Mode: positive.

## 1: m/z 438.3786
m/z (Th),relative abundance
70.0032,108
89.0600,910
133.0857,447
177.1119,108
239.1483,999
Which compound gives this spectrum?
Ion C23H52NO6+, likely [M+NH4]+ of C23H48O6; structure open. Class: Organooxygen compounds. Confidence 0.89. Elutes at 7.3 min.
Chance of each structure for C23H48O6 [M+NH4]+: 2-[2-[2-[2-(2-tridecoxyethoxy)ethoxy]ethoxy]ethoxy]ethanol, CCCCCCCCCCCCCOCCOCCOCCOCCOCCO: 0.20 | CCCCCCCCCCCC(C)OCCOCCOCCOCCOCCO (in silico): 0.11 | something else: 0.69

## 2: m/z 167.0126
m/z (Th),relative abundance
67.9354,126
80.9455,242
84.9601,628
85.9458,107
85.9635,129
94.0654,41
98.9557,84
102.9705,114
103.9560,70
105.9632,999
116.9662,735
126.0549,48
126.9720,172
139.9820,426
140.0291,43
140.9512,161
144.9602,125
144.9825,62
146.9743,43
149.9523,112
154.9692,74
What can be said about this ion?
Likely inorganic or metal-containing ion. Confidence 0.80. Elutes at 7.4 min.

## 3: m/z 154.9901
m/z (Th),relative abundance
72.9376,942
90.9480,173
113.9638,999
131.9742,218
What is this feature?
Likely inorganic or metal-containing ion. Confidence 0.80. Elutes at 7.2 min.

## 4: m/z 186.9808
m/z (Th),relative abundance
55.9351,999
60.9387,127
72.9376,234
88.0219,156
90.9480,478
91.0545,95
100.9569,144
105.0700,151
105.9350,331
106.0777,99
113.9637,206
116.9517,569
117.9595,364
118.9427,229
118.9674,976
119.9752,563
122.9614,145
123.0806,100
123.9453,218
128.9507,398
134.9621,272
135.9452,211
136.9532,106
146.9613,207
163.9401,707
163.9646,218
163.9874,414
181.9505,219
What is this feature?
Likely inorganic or metal-containing ion. Confidence 0.80. Elutes at 7.4 min.

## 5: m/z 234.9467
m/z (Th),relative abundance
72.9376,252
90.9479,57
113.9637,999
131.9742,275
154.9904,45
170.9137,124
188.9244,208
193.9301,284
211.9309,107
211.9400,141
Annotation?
Likely inorganic or metal-containing ion. Confidence 0.80. Elutes at 7.3 min.

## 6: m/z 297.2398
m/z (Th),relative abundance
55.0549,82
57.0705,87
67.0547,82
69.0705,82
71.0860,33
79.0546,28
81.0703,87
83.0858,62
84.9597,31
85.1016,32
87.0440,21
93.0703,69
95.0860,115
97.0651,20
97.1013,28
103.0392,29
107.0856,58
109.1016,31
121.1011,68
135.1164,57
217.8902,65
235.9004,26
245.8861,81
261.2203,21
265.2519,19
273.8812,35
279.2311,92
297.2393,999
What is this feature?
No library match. No formula scored well. Losses from the precursor: H2O to 279.2311, 2 H2O to 261.2203. Small ions: 95.0860 C7H11+, 81.0703 C6H9+, 67.0547 C5H7+, 57.0705 C4H9+, 55.0549 C4H7+. Elutes at 7.4 min.

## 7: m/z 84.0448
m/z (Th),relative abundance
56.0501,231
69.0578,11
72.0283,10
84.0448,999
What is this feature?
Ion C4H6NO+, likely [M+H]+ of C4H5NO; structure open. Confidence 0.80. Elutes at 7.4 min.

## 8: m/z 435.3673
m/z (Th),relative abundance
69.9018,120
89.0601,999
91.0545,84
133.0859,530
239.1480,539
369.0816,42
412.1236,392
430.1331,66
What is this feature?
Tentative composition C24H51O6+. Another ion of the same compound would help confirm this. Confidence 0.53. Elutes at 7.4 min.

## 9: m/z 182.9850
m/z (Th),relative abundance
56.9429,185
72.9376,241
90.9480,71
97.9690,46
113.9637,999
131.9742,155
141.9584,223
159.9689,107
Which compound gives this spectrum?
Likely inorganic or metal-containing ion. Confidence 0.80. Elutes at 7.3 min.

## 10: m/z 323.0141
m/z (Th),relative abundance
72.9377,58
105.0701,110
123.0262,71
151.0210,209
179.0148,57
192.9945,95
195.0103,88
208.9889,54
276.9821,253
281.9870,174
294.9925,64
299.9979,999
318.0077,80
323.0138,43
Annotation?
Likely iron adduct ion: FeC12H15N2O3S+. Confidence 0.86. Elutes at 7.5 min.

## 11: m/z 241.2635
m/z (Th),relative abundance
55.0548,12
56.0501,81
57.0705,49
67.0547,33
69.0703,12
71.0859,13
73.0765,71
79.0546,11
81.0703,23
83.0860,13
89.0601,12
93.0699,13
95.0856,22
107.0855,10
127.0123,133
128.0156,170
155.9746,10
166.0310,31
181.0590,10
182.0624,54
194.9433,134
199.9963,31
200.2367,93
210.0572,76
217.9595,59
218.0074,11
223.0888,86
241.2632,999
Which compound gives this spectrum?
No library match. No formula scored well. Small ions: 83.0860 C6H11+, 73.0765 C3H9N2+, 71.0859 C5H11+, 57.0705 C4H9+, 56.0501 C3H6N+. Elutes at 7.3 min.

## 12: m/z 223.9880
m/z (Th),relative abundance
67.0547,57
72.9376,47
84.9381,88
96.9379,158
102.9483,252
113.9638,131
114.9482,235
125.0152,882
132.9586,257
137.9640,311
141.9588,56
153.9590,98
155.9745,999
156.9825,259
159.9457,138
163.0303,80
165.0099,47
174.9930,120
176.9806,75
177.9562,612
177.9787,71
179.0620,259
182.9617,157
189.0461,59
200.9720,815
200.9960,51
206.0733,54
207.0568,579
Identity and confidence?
Likely inorganic or metal-containing ion. This scan alone may not settle the call. Confidence 0.78. Elutes at 7.2 min.

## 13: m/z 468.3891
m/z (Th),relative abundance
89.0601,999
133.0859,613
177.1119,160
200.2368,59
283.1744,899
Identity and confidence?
Main product ions: 283.1744 C12H27O7+, 200.2368 C13H30N+. Ion C24H54NO7+, likely [M+NH4]+ of C24H50O7; structure open. Class: Organooxygen compounds. Confidence 0.88. Elutes at 7.5 min.
Chance of each structure for C24H50O7 [M+NH4]+: Hexaethylene glycol monododecyl ether, CCCCCCCCCCCCOCCOCCOCCOCCOCCOCCO: 0.15 | CCCCCCCCCCC(C)OCCOCCOCCOCCOCCOCCO (in silico): 0.05 | CCCCCCCC(CCCC)OCCOCCOCCOCCOCCOCCO: 0.04 | something else: 0.76

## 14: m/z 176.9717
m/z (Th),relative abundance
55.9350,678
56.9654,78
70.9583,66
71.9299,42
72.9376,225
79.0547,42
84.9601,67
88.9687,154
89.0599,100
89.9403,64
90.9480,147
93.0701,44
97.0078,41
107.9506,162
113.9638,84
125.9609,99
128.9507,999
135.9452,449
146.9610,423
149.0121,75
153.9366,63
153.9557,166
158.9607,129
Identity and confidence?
Likely inorganic or metal-containing ion. Confidence 0.80. Elutes at 7.3 min.

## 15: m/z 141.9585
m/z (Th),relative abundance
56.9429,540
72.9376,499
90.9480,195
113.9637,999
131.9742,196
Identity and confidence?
Likely inorganic or metal-containing ion. Confidence 0.80. Elutes at 7.4 min.

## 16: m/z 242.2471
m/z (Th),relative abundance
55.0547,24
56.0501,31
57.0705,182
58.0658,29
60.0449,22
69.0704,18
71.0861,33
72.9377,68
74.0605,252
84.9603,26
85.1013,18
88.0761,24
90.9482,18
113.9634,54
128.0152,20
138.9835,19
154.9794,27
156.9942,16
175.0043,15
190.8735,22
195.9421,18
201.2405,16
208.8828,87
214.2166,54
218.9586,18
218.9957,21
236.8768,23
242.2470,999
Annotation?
Main product ions: 214.2166 C13H28NO+, 74.0605 C3H8NO+, 71.0861 C5H11+, 57.0705 C4H9+. Ion C15H32NO+, likely [M+H]+ of C15H31NO; structure open. Confidence 0.70. Elutes at 7.4 min.

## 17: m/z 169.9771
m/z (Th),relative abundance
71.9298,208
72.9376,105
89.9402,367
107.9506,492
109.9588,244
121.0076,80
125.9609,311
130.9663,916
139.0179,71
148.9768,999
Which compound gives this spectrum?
Likely inorganic or metal-containing ion. Confidence 0.80. Elutes at 7.3 min.

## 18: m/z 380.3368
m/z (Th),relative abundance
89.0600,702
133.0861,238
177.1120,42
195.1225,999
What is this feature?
[M+NH4]+ of C20H42O5; a weak lead is 3,6,9,12-Tetraoxatetracosan-1-ol, CCCCCCCCCCCCOCCOCCOCCOCCO or something close to it. Class: Organooxygen compounds. Confidence 0.69. Elutes at 7.4 min.
Chance of each structure for C20H42O5 [M+NH4]+: 3,6,9,12-Tetraoxatetracosan-1-ol, CCCCCCCCCCCCOCCOCCOCCOCCO: 0.69 | 2-[2-[2-(2-dodecan-2-yloxyethoxy)ethoxy]ethoxy]ethanol, CCCCCCCCCCC(C)OCCOCCOCCOCCO: 0.09 | 2-[2-[2-(2-dodecan-3-yloxyethoxy)ethoxy]ethoxy]ethanol, CCCCCCCCCC(CC)OCCOCCOCCOCCO: 0.06 | something else: 0.16

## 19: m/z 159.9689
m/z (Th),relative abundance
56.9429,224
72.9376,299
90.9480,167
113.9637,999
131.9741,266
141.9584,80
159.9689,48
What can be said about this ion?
Likely inorganic or metal-containing ion. Confidence 0.80. Elutes at 7.3 min.

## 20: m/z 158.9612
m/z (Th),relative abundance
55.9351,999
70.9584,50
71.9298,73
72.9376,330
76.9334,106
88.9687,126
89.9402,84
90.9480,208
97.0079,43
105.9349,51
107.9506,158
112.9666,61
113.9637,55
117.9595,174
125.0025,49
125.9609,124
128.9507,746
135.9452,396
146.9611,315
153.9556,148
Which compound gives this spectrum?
Likely inorganic or metal-containing ion. Confidence 0.80. Elutes at 7.2 min.

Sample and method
Organism or sample type: Mus musculus infected with Trypanosoma cruzi
Mass spectrometer: q-exactive plus
Study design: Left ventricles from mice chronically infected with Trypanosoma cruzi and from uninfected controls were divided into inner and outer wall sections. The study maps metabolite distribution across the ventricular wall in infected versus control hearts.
Treatment: Trypanosoma cruzi infection
Health: chronic Chagas disease
Material: left ventricle, inner wall
Project: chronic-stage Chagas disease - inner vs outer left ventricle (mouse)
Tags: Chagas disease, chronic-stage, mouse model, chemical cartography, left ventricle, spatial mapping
